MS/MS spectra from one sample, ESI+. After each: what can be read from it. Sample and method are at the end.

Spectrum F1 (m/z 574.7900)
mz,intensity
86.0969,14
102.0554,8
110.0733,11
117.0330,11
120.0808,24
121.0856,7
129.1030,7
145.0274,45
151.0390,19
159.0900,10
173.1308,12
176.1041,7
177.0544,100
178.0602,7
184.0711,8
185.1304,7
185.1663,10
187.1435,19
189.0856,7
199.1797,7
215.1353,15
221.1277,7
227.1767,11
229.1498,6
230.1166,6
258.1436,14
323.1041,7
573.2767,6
By mass alone: 120.0808 C8H10N+, 102.0554 C4H8NO2+, 86.0969 C5H12N+. Eluted at 3.6 min.

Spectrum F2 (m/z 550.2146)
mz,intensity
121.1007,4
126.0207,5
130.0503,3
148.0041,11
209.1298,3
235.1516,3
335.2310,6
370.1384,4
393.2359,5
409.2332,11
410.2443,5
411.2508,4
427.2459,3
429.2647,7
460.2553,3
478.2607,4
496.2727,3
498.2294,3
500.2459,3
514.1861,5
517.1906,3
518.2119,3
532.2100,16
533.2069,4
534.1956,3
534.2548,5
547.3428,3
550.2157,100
By mass alone: 130.0503 C5H8NO3+, 121.1007 C9H13+. Eluted at 4.1 min.

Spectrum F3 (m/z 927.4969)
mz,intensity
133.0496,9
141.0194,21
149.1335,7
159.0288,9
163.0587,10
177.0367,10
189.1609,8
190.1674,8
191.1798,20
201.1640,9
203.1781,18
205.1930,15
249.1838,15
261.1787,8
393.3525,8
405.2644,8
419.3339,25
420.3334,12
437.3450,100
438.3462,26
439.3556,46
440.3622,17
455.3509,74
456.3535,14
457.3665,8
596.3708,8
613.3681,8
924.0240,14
C47H75O18+; most likely C47H74O18 as [M+H]+. No structure assigned. Eluted at 4.8 min.

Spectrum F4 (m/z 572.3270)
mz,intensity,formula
126.0220,55,C2H8NO3S+
159.1167,15,C12H15+
199.1496,9,
213.1654,21,
227.1741,8,
236.0576,19,C8H14NO5S+
251.1779,55,
252.1849,17,
253.1917,11,
269.1856,9,
281.2223,10,
295.2388,9,
319.2420,52,
320.2442,12,
337.2528,18,
355.2631,86,C24H35O2+
356.2681,32,
373.2714,16,
375.2689,25,C27H35O+ (C2H15NO7S lost)
393.2766,23,
394.2901,10,
395.2994,9,C20H43O7+ (C9H7NOS lost)
500.2838,100,C29H42NO4S+ (H8O4 lost)
501.2816,36,
518.2926,60,C29H44NO5S+ (3 H2O lost)
519.2933,31,
520.3057,33,
536.3028,24,C29H46NO6S+ (2 H2O lost)
Ion formula probably C29H50NO8S+. Likely class: Steroids and steroid derivatives. This scan alone may not settle the call. Eluted at 4.8 min.

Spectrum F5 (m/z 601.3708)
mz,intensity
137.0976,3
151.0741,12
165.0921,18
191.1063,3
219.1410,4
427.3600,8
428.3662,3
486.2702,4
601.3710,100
Ion formula C33H54NaO8+; adduct and structure open. Another ion of the same compound would help confirm this. Eluted at 5.9 min.

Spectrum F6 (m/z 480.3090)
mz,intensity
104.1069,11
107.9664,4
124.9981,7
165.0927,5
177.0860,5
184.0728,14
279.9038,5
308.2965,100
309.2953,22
Ion formula probably C23H47NO7P+. This scan alone may not settle the call. Eluted at 6.8 min.

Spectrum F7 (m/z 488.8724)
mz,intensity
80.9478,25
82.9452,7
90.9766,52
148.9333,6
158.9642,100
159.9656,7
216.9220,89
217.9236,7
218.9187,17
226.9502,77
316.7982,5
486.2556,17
Likely inorganic or metal-containing ion. Eluted at 12.1 min.

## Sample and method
Species: Acinonyx jubatus
MS platform: maXis
Study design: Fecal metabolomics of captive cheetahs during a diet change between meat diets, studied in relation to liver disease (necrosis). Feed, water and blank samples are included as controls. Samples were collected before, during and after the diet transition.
Method: C18 positive ESI maXis
Material: feces
Treatment: original diet (Special Beef)
Health: healthy
Data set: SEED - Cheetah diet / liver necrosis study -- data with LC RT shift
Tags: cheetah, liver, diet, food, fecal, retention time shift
